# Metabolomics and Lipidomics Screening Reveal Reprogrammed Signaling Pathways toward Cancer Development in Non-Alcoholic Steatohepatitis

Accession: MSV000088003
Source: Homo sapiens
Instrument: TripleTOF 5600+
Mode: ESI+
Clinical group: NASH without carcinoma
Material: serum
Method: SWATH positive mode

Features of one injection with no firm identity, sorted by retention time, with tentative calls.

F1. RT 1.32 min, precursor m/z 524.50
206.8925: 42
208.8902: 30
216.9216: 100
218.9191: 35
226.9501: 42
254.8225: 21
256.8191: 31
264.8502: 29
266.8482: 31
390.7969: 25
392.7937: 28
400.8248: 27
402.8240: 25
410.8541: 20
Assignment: Reads as siloxane background ion. A better scan would help confirm this. Confidence 0.93.

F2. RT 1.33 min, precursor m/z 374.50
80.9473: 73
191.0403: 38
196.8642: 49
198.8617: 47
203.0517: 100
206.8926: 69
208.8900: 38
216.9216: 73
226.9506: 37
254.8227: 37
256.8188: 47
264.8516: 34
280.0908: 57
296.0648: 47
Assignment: Reads as siloxane background ion. A better scan would help confirm this. Confidence 0.93.

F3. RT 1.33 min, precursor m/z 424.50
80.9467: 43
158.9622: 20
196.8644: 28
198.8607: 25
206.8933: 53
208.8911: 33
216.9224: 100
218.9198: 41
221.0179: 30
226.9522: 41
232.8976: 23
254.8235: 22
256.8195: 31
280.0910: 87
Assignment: Reads as siloxane background ion. A better scan would help confirm this. Confidence 0.93.
